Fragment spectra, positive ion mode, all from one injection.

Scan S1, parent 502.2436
major (over 25%)	129.0547 [C6H9O3+]	173.0959 [C12H13O+]	263.1275 [C15H19O4+]
minor (up to 25%)	313.2735	227.1267	135.0805 [C9H11O+]	95.0856 [C7H11+]	259.1533 [C13H23O5+]	467.2680	125.0963 [C8H13O+]	107.0857 [C8H11+]	163.1118 [C11H15O+]	109.1012 [C8H13+]	81.0701 [C6H9+]	93.0701 [C7H9+]	119.0855 [C9H11+]	95.0494 [C6H7O+]	209.1171 [C12H17O3+]	191.1065 [C12H15O2+]	123.0810 [C8H11O+]	121.1011 [C9H13+]	97.0651 [C6H9O+]	149.0962 [C10H13O+]	117.0548 [C5H9O3+]	105.0703 [C8H9+]	109.0650 [C7H9O+]	131.0857 [C10H11+]	215.1436 [C15H19O+]	145.1016 [C11H13+]	161.0955 [C11H13O+]	135.1170 [C10H15+]	283.1543 [C15H23O5+]	153.0909 [C9H13O2+]	257.1541 [C17H21O2+]	115.0754 [C6H11O2+]	157.1012 [C12H13+]
-> Tentatively C=CC(=O)OCC(O)COc1ccc(C(C)(C)c2ccc(OCC(O)COC(=O)C=C)cc2)cc1 or a related isomer (C27H32O8, [M+NH4]+). Class: Benzene and substituted derivatives. Observed at 9.7 min.
Structure candidates for C27H32O8 [M+NH4]+, most likely first: C=CC(=O)OCC(O)COc1ccc(C(C)(C)c2ccc(OCC(O)COC(=O)C=C)cc2)cc1, p=18% | not listed, p=82%

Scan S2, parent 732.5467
major (over 25%)	117.0911 [C6H13O2+]	175.1331 [C9H19O3+]
minor (up to 25%)	115.0755 [C6H11O2+]	233.1750 [C12H25O4+]	97.0648 [C6H9O+]	99.0807 [C6H11O+]	101.0961 [C6H13O+]	95.0492 [C6H7O+]	81.0700 [C6H9+]	184.0730	135.0801 [C9H11O+]	732.5433 [C36H78NO13+ (precursor)]	104.1071	109.0650	95.0856	291.2173	149.0964	101.0597	83.0493	237.1114	109.1011	87.0441	157.1015	203.1062	111.0803	167.0700
-> Tentatively PPG (12), CC(O)COC(C)COC(C)COC(C)COC(C)COC(C)COC(C)COC(C)COC(C)COC(C)COC(C)COC(C)CO (C36H74O13, [M+NH4]+). Class: Organooxygen compounds. Observed at 9.8 min.
Structure candidates for C36H74O13 [M+NH4]+, most likely first: PPG (12), CC(O)COC(C)COC(C)COC(C)COC(C)COC(C)COC(C)COC(C)COC(C)COC(C)COC(C)COC(C)CO, p=66% | OCCCOCCCOCCCOCCCOCCCOCCCOCCCOCCCOCCCOCCCOCCCOCCCO, p=5% | not listed, p=29%

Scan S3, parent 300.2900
major (over 25%)	300.2898 [C18H38NO2+ (precursor)]
minor (up to 25%)	104.0707 [C4H10NO2+]	251.1639	233.1541	89.0597	265.1797	86.0967 [C5H12N+]	103.0391	109.1014 [C8H13+]	283.2835	95.0857 [C7H11+]	107.0855 [C8H11+]	85.1013 [C6H13+]	81.0700 [C6H9+]	83.0857 [C6H11+]	93.0699 [C7H9+]	237.1848	242.2849 [C16H36N+ (loss of C2H2O2)]	247.1697	123.1168 [C9H15+]	133.0857	149.1325 [C11H17+]	133.1013 [C10H13+]	147.1170 [C11H15+]	97.0649 [C6H9O+]	97.1012 [C7H13+]	265.2144	159.1169	79.0546 [C6H7+]	223.1686	121.1012 [C9H13+]	104.1070 [C5H14NO+]	119.0856 [C9H11+]	283.1909	215.1439	85.0648 [C5H9O+]
-> Best ion formula, uncertain: C18H38NO2+. Observed at 9.7 min.

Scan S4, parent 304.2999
major (over 25%)	304.3000 [C21H38N+ (precursor)]	91.0543 [C7H7+]	212.2373 [C14H30N+ (loss of C7H8)]
-> Benzododecinium, CCCCCCCCCCCC[N+](C)(C)Cc1ccccc1 or a close isomer (C21H38N, [M]+). Class: Benzene and substituted derivatives. Observed at 9.7 min.
Structure candidates for C21H38N [M]+, most likely first: Benzododecinium, CCCCCCCCCCCC[N+](C)(C)Cc1ccccc1, p=97% | not listed, p=3%

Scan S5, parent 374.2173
major (over 25%)	195.1016 [C11H15O3+]	213.1121 [C11H17O4+]	119.0856 [C9H11+]	139.0391 [C7H7O3+]	183.1380 [C11H19O2+]	135.0805 [C9H11O+]	223.0965	149.0962 [C10H13O+]	151.1118 [C10H15O+]	123.0804 [C8H11O+]	133.1012 [C10H13+]	227.1279 [C12H19O4+]	107.0856 [C8H11+]	167.1066 [C10H15O2+]	177.0912 [C11H13O2+]
minor (up to 25%)	91.0544 [C7H7+]	255.1225 [C13H19O5+]	97.0648 [C6H9O+]	115.0389 [C5H7O3+]	295.1907 [C17H27O4+ (loss of CH5NO3)]	109.1012 [C8H13+]	241.1070 [C12H17O5+]	239.1275 [C13H19O4+]	137.0962 [C9H13O+]	311.1855 [C17H27O5+ (loss of CH5NO2)]	167.0340 [C8H7O4+]	121.1012 [C9H13+]	282.2795	307.1908	85.0285 [C4H5O2+]	165.0908 [C10H13O2+]	283.2829	215.1637 [C12H23O3+]	279.1591 [C16H23O4+ (loss of C2H9NO3)]	209.1533 [C13H21O2+]	153.0909 [C9H13O2+]
-> Ion C18H32NO7+, likely [M+NH4]+ of C18H28O7; structure open. Observed at 9.7 min.

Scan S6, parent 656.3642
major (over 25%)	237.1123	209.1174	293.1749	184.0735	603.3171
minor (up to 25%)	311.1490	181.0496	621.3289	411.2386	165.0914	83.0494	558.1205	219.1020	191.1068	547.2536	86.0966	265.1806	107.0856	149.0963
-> Ranked ion formulas (unconfirmed): C33H54NO12+, score 0.73. If right, neutral C33H50O12, [M+NH4]+. If C33H54NO12+: peaks explained: 621.3289 C33H49O11+, 603.3171 C33H47O10+, 411.2386 C22H35O7+, 311.1490 C16H23O6+, 293.1749 C17H25O4+, 265.1806 C16H25O3+, 237.1123 C13H17O4+, 219.1020 C13H15O3+, 209.1174 C12H17O3+, 191.1068 C12H15O2+, 181.0496 C9H9O4+, 165.0914 C10H13O2+, 107.0856 C8H11+, 83.0494 C5H7O+. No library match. Observed at 9.8 min.

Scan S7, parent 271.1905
major (over 25%)	257.1749 [C14H25O4+ (loss of CH2)]	175.1483 [C13H19+ (loss of C2H8O4)]	221.1539 [C14H21O2+ (loss of CH6O2)]
minor (up to 25%)	193.1589 [C13H21O+ (loss of C2H6O3)]	239.1643 [C14H23O3+ (loss of CH4O)]	119.0856 [C9H11+]	95.0856 [C7H11+]	137.0962 [C9H13O+]	203.1432 [C14H19O+ (loss of CH8O3)]	133.1013 [C10H13+]	109.1013 [C8H13+]	185.1327 [C14H17+ (loss of CH10O4)]	93.0700 [C7H9+]	81.0701 [C6H9+]	123.0806 [C8H11O+]	147.1169 [C11H15+]	113.0599 [C6H9O2+]	121.1013 [C9H13+]	83.0858 [C6H11+]	107.0856 [C8H11+]	105.0700 [C8H9+]	161.1326 [C12H17+]	109.0650 [C7H9O+]	151.1483 [C11H19+]	97.1014 [C7H13+]	85.0650 [C5H9O+]	97.0649 [C6H9O+]	135.1168 [C10H15+]	111.0806 [C7H11O+]	155.1066 [C9H15O2+]	149.1328 [C11H17+]	91.0543	79.0545	143.0857
-> Tentatively the lipid FA 14:2;O2 methyl ester (C15H26O4, [M+H]+). Observed at 9.9 min.

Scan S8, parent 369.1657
major (over 25%)	280.1545	334.2413	352.2523	295.1780	205.1225 [C13H17O2+]	95.0857 [C7H11+]	124.0065	267.1108	324.3260	81.0701 [C6H9+]
minor (up to 25%)	107.0857 [C8H11+]	135.0806 [C9H11O+]	109.1012 [C8H13+]	149.0961 [C10H13O+]	121.1013 [C9H13+]	93.0698 [C7H9+]	123.1169 [C9H15+]	159.1167 [C12H15+]	177.0919 [C11H13O2+]	123.0802 [C8H11O+]	163.1118 [C11H15O+]	119.0856 [C9H11+]	206.0814	105.0700 [C8H9+]	133.1012 [C10H13+]	109.0648 [C7H9O+]	131.0857 [C10H11+]	121.0648 [C8H9O+]	145.1015 [C11H13+]	97.0647 [C6H9O+]	224.0917	167.0943	79.0544 [C6H7+]	191.1069 [C12H15O2+]	125.0960 [C8H13O+]	137.0959 [C9H13O+]
-> Best ion formula, uncertain: C20H26NaO5+. Observed at 9.6 min.

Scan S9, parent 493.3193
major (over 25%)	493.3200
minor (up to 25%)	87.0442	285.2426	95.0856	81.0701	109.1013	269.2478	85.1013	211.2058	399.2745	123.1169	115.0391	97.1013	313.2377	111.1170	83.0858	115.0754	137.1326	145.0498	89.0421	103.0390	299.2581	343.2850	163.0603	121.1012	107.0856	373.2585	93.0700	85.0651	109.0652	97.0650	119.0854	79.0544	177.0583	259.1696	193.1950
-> Ranked ion formulas (unconfirmed): C25H49O7S+, score 0.83. If right, neutral C25H48O7S, [M+H]+. If C25H49O7S+: main product ions: 399.2745 C22H39O6+, 373.2585 C20H37O6+, 343.2850 C20H39O4+, 313.2377 C18H33O4+, 299.2581 C18H35O3+, 285.2426 C17H33O3+, 269.2478 C17H33O2+, 259.1696 C17H23O2+, 211.2058 C14H27O+, 193.1950 C14H25+, 177.0583 C7H13O3S+, 163.0603 C6H11O5+, 145.0498 C6H9O4+, 137.1326 C10H17+, 123.1169 C9H15+, 121.1012 C9H13+, 119.0854 C9H11+, 115.0754 C6H11O2+, 115.0391 C5H7O3+, 111.1170 C8H15+, 109.1013 C8H13+, 109.0652 C7H9O+, 107.0856 C8H11+, 103.0390 C4H7O3+, 97.1013 C7H13+, 97.0650 C6H9O+, 95.0856 C7H11+, 93.0700 C7H9+, 89.0421 C4H9S+, 87.0442 C4H7O2+, 85.1013 C6H13+, 85.0651 C5H9O+, 83.0858 C6H11+, 81.0701 C6H9+, 79.0544 C6H7+. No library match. Observed at 9.8 min.

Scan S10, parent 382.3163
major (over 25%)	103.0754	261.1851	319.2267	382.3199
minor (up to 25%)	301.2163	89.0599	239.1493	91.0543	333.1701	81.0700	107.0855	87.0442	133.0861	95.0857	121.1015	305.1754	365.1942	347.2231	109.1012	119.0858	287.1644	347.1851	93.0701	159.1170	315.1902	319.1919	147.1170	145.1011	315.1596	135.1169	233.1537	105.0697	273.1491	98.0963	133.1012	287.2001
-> Composition C19H44NO6+; not identified further. This scan alone may not settle the call. Observed at 9.8 min.

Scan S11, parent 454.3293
major (over 25%)	104.1071 [C5H14NO+]
minor (up to 25%)	454.3295 [C22H49NO6P+ (precursor)]	184.0735 [C5H15NO4P+]	86.0966 [C5H12N+]	124.9999 [C2H6O4P+]
-> Probably LPC O-14:0, C22H48NO6P, as [M+H]+. Observed at 9.6 min.

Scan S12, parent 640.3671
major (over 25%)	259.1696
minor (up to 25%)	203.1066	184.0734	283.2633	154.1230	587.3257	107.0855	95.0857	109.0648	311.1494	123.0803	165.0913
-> Ranked ion formulas (unconfirmed): C33H54NO11+, score 0.10. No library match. Observed at 9.8 min.

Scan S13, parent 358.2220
major (over 25%)	185.1003	184.0969 [C9H14NO3+]	300.0245	309.1704 [C17H25O5+ (loss of CH7NO)]	209.1538 [C13H21O2+]	196.1050	291.1592 [C17H23O4+ (loss of CH9NO2)]	291.1951	115.0390 [C5H7O3+]	207.1017	179.1068 [C11H15O2+]	119.0856 [C9H11+]	195.1016 [C11H15O3+]	151.0391 [C8H7O3+]	133.1013 [C10H13+]
minor (up to 25%)	239.1084	141.0657	109.0649 [C7H9O+]	267.1051	109.1013 [C8H13+]	135.0804 [C9H11O+]	123.0805 [C8H11O+]	183.0654 [C9H11O4+]	95.0855 [C7H11+]	253.1068	81.0700 [C6H9+]	149.0961 [C10H13O+]	107.0856 [C8H11+]	137.0963 [C9H13O+]	173.1198 [C12H15N+•]	142.0498	121.1011 [C9H13+]	238.1072	126.0912	161.0963 [C11H13O+]	151.1117 [C10H15O+]
-> Composition C18H32NO6+; not identified further. This scan alone may not settle the call. Observed at 9.8 min.

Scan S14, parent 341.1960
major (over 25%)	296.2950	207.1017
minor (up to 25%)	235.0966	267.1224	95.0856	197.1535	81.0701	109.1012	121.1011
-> Composition C18H29O6+; not identified further. This scan alone may not settle the call. Much of the strong signal is not assigned to this ion. Observed at 9.9 min.

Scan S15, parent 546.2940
major (over 25%)	285.2426 [C17H33O3+]
minor (up to 25%)	95.0856 [C7H11+]	211.2058 [C14H27O+]	81.0702 [C6H9+]	109.1013 [C8H13+]	303.2534 [C17H35O4+]	123.1169 [C9H15+]	89.0598 [C4H9O2+]	109.0647 [C7H9O+]	97.1012 [C7H13+]	85.1014 [C6H13+]	123.0806 [C8H11O+]	83.0856 [C6H11+]	95.0490 [C6H7O+]	93.0700 [C7H9+]	135.0809 [C9H11O+]	99.0443 [C5H7O2+]	107.0855 [C8H11+]	133.1005 [C10H13+]	511.2540	161.0967 [C11H13O+]	229.2164 [C14H29O2+]	119.0857 [C9H11+]	97.0648 [C6H9O+]	133.0859 [C6H13O3+]	111.1169 [C8H15+]	121.0650 [C8H9O+]	121.1009 [C9H13+]	149.0963 [C10H13O+]	145.1011 [C11H13+]	91.0543 [C7H7+]	137.1327 [C10H17+]	79.0544 [C6H7+]	111.0804 [C7H11O+]	101.0599 [C5H9O2+]	137.0598 [C8H9O2+]
-> Tentatively the lipid SQMG 14:0 (C23H44O11S, [M+NH4]+). Observed at 9.9 min.

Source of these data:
Source given for the study: Ocean Environmental Samples
Instrument: Q Exactive
Study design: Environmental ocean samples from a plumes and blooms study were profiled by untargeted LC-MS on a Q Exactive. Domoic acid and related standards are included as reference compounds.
This injection: method: Q Exactive LC-MS
Dataset: 220420 PlumesBlooms EnvMetabOrbi
